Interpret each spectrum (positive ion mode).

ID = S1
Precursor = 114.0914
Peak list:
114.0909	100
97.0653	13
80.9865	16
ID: Ion formula C6H12NO+; adduct and structure open. This scan alone may not settle the call. Eluted at 88 s.

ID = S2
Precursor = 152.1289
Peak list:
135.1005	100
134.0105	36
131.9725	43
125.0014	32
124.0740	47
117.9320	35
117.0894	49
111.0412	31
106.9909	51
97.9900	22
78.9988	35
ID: Ion formula C6H18NO3+; adduct and structure open. This scan alone may not settle the call. Some main peaks are unassigned, so the spectrum may be mixed. Eluted at 90 s.

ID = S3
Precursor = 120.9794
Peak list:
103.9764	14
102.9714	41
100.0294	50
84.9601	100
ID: Likely inorganic or metal-containing ion. (p = 0.80). Eluted at 91 s.

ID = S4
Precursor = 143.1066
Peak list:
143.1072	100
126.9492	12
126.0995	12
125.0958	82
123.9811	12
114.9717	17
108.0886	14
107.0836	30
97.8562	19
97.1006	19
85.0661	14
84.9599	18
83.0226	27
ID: Ion formula C8H15O2+; adduct and structure open. This scan alone may not settle the call. Eluted at 93 s.

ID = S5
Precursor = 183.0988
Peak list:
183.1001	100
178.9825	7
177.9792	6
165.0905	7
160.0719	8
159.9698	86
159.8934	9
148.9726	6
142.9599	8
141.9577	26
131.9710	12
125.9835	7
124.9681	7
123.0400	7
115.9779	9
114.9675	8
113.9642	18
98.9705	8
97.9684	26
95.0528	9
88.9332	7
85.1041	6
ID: Likely inorganic or metal-containing ion. (p = 0.80). Eluted at 96 s.

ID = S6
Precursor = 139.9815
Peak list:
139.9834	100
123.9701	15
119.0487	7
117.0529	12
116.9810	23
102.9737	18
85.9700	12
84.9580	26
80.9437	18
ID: Likely inorganic or metal-containing ion. This scan alone may not settle the call. (p = 0.75). Eluted at 102 s.

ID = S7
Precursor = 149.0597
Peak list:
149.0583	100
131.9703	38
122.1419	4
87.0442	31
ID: Ion formula probably C9H9O2+. Eluted at 107 s.

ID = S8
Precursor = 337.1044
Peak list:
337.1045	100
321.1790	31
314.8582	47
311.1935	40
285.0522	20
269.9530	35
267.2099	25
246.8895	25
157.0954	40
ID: Ion formula probably C18H18NaO5+. This ion alone may not settle the call. Some main peaks are unassigned, so the spectrum may be mixed. Eluted at 109 s.

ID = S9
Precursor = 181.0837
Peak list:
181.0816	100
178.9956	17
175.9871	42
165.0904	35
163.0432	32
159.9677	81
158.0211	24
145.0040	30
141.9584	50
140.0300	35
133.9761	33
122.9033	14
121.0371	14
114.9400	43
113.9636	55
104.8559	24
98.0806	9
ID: Ion formula probably C8H14NaO3+. This ion alone may not settle the call. Some main peaks are unassigned, so the spectrum may be mixed. Eluted at 109 s.

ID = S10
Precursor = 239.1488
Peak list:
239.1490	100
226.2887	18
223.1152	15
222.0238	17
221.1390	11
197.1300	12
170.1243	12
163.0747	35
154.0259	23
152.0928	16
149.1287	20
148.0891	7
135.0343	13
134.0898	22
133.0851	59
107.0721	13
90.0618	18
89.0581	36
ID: Ion formula C10H23O6+; adduct and structure open. This scan alone may not settle the call. Some main peaks are unassigned, so the spectrum may be mixed. Eluted at 110 s.

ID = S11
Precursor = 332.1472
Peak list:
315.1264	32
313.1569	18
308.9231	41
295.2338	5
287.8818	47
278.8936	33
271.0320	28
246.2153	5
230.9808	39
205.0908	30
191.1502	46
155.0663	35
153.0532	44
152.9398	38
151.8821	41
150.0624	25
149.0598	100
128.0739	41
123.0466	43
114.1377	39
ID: Ion formula probably C18H22NO5+. This scan alone may not settle the call. Some main peaks are unassigned, so the spectrum may be mixed. Eluted at 116 s.

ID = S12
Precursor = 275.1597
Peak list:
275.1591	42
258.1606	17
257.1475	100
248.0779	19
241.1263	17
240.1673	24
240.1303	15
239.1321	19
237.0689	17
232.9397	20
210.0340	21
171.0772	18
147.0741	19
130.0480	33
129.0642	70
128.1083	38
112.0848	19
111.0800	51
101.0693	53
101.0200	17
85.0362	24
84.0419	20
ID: Ion formula probably C12H23N2O5+. Eluted at 123 s.

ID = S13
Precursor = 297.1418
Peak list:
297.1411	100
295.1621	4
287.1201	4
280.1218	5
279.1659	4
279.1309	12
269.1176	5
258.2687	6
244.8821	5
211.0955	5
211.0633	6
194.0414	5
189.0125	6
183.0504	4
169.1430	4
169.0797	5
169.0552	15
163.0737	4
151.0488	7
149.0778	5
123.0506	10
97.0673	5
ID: Ion formula probably C12H22N2NaO5+. This scan alone may not settle the call. Eluted at 127 s.

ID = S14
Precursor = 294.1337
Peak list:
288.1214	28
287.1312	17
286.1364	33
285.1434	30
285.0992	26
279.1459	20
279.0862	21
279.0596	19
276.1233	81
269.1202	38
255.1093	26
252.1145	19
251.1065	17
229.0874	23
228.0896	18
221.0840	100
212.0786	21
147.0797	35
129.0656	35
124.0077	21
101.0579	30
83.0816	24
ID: Ion formula probably C15H20NO5+. Some main peaks are unassigned, so the spectrum may be mixed. Eluted at 127 s.

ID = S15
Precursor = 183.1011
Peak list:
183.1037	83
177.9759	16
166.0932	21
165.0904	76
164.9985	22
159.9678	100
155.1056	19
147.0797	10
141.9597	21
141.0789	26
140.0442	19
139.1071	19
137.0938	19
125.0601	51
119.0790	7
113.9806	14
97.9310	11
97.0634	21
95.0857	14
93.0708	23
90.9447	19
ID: Neutral losses: H2O to 165.0904, CO to 155.1056, 2 H2O to 147.0797. By mass alone: 95.0857 C7H11+, 93.0708 C7H9+. No confident formula. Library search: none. Eluted at 127 s.

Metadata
Organism or sample type: Homo sapiens
MS platform: maXis
Sample metadata: time: week 8; method: C18 positive ESI, maXis Q-TOF; clinical group: healthy; material: skin swab, Armpit; treatment: personal products resumed
Data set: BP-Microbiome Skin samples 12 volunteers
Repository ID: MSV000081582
